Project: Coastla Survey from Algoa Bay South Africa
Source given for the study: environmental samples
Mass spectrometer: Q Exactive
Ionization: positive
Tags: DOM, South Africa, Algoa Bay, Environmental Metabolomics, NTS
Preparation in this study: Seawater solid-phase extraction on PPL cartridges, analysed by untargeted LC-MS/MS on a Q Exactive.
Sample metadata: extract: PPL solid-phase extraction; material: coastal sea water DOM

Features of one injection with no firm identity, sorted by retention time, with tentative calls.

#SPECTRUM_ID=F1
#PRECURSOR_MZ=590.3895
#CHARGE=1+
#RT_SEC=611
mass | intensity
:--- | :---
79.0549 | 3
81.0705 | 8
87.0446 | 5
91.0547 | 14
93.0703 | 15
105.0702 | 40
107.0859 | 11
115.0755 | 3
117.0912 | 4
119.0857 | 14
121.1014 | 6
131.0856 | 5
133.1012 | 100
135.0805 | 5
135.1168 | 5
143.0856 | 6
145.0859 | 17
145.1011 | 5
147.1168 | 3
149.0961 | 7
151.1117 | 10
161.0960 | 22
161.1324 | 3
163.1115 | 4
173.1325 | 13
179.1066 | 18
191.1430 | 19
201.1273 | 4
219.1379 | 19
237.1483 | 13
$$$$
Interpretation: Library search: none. Formula candidates: C30H56NO10+ (96% of fragment height). If C30H56NO10+: fragment formulas: 161.0960 C11H13O+, 133.1012 C10H13+, 105.0702 C8H9+.

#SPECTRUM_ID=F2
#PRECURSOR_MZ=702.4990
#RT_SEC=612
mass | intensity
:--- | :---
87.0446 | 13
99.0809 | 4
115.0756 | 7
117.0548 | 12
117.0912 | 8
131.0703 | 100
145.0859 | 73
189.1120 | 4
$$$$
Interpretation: Fragment formulas: 145.0859 C7H13O3+, 131.0703 C6H11O3+. Ion C34H72NO13+, likely [M+NH4]+ of C34H68O13; structure open.

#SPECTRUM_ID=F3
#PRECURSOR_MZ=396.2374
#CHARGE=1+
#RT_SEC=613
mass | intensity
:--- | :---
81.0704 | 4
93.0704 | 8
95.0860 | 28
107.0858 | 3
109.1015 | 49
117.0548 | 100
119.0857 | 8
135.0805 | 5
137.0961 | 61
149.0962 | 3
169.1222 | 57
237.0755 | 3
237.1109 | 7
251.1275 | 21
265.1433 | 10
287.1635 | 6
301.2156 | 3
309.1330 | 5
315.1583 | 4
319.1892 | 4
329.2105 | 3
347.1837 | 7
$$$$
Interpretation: Assigned ions: 137.0961 C9H13O+, 117.0548 C5H9O3+. Ion C21H34NO6+, likely [M+NH4]+ of C21H30O6; structure open.

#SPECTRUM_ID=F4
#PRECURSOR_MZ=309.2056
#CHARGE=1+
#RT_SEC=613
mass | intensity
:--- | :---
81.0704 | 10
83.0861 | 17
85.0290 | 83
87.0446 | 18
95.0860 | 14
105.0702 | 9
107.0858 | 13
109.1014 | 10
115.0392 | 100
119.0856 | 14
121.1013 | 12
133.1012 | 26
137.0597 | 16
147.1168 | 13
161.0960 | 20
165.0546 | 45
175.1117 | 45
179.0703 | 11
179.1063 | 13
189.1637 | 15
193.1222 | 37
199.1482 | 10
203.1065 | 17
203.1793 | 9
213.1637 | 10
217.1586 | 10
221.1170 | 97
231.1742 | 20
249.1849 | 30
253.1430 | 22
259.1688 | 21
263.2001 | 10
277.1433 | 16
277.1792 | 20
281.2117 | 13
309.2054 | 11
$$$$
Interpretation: Fragment formulas: 221.1170 C13H17O3+, 193.1222 C12H17O2+, 175.1117 C12H15O+, 165.0546 C9H9O3+, 115.0392 C5H7O3+, 85.0290 C4H5O2+. Ion C18H29O4+, likely [M+H]+ of C18H28O4; structure open.

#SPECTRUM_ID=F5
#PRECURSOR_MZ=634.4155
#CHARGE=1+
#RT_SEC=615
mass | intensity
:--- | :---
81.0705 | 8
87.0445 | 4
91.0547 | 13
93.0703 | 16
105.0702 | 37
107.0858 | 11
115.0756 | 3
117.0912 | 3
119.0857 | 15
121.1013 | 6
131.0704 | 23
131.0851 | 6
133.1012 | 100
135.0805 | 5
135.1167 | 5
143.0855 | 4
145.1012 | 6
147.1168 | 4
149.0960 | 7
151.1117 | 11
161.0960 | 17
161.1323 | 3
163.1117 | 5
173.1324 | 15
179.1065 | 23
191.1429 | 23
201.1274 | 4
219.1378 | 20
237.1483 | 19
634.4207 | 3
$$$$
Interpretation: Assigned ions: 133.1012 C10H13+, 105.0702 C8H9+. Ion C32H60NO11+, likely [M+NH4]+ of C32H56O11; structure open.

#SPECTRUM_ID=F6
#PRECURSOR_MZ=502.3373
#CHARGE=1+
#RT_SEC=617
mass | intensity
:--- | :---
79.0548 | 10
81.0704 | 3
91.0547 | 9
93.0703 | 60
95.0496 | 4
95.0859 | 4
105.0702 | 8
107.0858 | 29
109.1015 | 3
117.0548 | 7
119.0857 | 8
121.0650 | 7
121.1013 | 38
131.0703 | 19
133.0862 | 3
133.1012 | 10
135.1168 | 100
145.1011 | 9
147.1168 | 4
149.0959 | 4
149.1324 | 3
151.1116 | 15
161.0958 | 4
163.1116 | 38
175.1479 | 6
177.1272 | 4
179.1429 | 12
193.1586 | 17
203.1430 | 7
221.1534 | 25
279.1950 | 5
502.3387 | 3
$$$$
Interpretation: Assigned ions: 163.1116 C11H15O+, 135.1168 C10H15+, 93.0703 C7H9+. Ion C26H48NO8+, likely [M+NH4]+ of C26H44O8; structure open.

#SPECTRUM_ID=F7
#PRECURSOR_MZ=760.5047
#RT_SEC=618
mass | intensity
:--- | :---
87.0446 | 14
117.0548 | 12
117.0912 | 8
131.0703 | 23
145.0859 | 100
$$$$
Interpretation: Main product ions: 145.0859 C7H13O3+, 131.0703 C6H11O3+, 87.0446 C4H7O2+. Ion C36H74NO15+, likely [M+NH4]+ of C36H70O15; structure open.

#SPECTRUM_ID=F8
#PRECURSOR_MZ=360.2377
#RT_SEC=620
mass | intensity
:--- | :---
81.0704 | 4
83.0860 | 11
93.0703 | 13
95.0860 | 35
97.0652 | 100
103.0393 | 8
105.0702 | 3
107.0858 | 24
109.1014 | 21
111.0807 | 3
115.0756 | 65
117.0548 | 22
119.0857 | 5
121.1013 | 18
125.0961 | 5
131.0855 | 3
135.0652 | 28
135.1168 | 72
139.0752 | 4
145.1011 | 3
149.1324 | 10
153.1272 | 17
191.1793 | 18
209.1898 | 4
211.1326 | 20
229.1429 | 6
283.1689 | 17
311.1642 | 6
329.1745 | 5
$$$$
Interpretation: Fragments: 135.1168 C10H15+, 97.0652 C6H9O+. Ion C18H34NO6+, likely [M+NH4]+ of C18H30O6; structure open.
